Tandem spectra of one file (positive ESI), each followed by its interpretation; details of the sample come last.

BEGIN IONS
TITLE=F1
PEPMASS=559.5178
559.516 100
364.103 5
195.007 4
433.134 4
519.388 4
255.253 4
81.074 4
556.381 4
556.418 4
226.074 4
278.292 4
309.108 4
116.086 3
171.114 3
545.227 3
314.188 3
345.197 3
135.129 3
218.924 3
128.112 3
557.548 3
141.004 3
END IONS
Composition C34H68N2NaO2+; not identified further. Another ion of the same compound would help confirm this. Eluted at 330 s.

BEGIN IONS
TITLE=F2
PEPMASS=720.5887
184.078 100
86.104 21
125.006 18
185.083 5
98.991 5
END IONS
Likely the lipid PC O-32:0 (C40H82NO7P, [M+H]+). Eluted at 371 s.
Peaks: 184.078 C12H10NO+

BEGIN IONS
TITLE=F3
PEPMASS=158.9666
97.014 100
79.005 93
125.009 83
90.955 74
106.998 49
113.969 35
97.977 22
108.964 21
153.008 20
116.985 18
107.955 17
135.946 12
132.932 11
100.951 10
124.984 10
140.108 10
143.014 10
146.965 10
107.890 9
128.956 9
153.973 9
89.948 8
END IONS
Likely inorganic or metal-containing ion. Eluted at 409 s.

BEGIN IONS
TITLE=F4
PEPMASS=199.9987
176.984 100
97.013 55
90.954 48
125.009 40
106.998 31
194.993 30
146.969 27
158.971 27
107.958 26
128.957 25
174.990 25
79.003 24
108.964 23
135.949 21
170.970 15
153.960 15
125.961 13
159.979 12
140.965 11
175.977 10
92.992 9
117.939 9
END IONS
Likely inorganic or metal-containing ion. Eluted at 407 s.

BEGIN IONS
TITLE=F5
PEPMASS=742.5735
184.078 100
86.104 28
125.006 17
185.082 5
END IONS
Ion C42H81NO7P+, likely [M+H]+ of C42H80NO7P; structure open. Eluted at 312 s.
Peaks: 184.078 C12H10NO+

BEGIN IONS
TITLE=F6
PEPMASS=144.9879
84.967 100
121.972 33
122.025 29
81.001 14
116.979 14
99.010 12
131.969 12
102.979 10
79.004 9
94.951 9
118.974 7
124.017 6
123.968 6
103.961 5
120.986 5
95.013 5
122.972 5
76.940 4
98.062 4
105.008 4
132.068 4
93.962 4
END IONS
Likely inorganic or metal-containing ion. Eluted at 388 s.

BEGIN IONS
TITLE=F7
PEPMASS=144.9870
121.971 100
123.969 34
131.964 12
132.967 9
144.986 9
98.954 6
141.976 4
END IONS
Likely inorganic or metal-containing ion. Eluted at 335 s.

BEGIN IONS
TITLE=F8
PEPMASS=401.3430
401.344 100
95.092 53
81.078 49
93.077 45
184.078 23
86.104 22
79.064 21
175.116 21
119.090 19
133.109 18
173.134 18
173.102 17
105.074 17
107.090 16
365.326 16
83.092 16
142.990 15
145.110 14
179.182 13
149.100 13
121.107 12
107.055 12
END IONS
Best ion formula, uncertain: C27H45O2+. A better scan would help confirm this. Some main peaks are unassigned, so the spectrum may be mixed. Eluted at 266 s.

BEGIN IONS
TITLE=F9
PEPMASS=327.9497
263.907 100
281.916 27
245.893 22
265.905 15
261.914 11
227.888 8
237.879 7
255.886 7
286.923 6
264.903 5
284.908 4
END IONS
Likely inorganic or metal-containing ion. Eluted at 422 s.

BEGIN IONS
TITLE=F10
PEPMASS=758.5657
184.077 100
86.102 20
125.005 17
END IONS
Likely the lipid PC 34:2 (C42H80NO8P, [M+H]+). Eluted at 334 s.
Peaks: 184.077 C12H10NO+

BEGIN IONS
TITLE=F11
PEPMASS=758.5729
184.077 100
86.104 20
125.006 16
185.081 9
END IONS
Ion C42H81NO8P+, likely [M+H]+ of C42H80NO8P; structure open. A better scan would help confirm this. Eluted at 370 s.
Peaks: 184.077 C12H10NO+

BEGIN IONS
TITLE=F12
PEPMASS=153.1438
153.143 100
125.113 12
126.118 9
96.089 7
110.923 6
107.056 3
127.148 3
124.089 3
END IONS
Losses from the precursor: C2H4 to 125.113. Formula: undetermined. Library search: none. Eluted at 327 s.

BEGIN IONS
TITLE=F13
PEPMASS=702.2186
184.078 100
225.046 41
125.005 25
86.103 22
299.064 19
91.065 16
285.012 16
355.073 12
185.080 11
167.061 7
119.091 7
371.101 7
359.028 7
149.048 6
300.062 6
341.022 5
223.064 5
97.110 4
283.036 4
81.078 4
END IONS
Likely siloxane background ion. A better scan would help confirm this. Eluted at 306 s.

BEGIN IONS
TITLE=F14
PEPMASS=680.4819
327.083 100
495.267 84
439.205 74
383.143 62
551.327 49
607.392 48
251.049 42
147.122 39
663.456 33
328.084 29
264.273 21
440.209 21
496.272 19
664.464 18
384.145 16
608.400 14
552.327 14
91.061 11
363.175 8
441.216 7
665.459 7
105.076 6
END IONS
Best ion formula, uncertain: C42H67NO4P+. Eluted at 364 s.
Peaks: 383.143 C22H24O4P+ | 439.205 C26H32O4P+ | 495.267 C30H40O4P+ (loss of C12H27N) | 551.327 C34H48O4P+ (loss of C8H19N) | 552.327 C33H47NO4P+ (loss of C9H20) | 607.392 C38H56O4P+ (loss of C4H11N) | 663.456 C42H64O4P+ (loss of NH3)

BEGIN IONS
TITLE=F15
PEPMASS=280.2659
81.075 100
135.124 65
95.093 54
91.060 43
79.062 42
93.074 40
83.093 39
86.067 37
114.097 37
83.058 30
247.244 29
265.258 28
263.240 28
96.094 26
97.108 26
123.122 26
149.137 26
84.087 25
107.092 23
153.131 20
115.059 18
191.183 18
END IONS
Losses from the precursor: NH3 to 263.240. Formula: undetermined. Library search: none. Eluted at 278 s.

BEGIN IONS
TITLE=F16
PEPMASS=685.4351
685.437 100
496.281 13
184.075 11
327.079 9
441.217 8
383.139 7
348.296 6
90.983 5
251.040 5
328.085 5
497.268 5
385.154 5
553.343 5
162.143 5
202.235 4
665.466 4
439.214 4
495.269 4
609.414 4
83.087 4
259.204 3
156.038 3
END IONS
Formula: undetermined. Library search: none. Eluted at 368 s.

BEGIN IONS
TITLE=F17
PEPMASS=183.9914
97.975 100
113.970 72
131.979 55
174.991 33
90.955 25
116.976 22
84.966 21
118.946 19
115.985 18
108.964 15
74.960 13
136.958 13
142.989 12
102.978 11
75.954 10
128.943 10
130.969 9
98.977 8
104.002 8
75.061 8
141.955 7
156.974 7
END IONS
Likely inorganic or metal-containing ion. Eluted at 420 s.

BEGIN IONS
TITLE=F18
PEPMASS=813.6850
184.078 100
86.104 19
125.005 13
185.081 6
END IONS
Ion C47H94N2O6P+, likely [M+H]+ of C47H93N2O6P; structure open. Class: Sphingolipids. Eluted at 366 s.
Peaks: 184.078 C12H10NO+

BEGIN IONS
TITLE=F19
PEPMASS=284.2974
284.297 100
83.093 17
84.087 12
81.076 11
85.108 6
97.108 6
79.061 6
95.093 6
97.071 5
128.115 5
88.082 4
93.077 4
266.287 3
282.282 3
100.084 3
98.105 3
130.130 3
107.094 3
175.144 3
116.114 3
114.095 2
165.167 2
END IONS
Losses from the precursor: H2O to 266.287. Formula: undetermined. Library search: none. Eluted at 278 s.

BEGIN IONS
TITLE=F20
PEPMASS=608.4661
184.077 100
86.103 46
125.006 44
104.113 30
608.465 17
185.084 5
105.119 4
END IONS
Likely the lipid PC O-24:0 (C32H66NO7P, [M+H]+). Some main peaks are unassigned, so the spectrum may be mixed. Eluted at 269 s.

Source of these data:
Organism: Mus musculus
Acquired on: impact
Study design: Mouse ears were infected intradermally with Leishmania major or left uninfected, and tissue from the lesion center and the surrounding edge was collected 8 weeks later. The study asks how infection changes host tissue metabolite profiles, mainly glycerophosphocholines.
Sample: time: 8 weeks post-infection; material: ear tissue, lesion-adjacent edge or matched edge; extract: aqueous (50% methanol); treatment: Leishmania major infection
Title: Leishmania major ear infection Apr 2017
Repository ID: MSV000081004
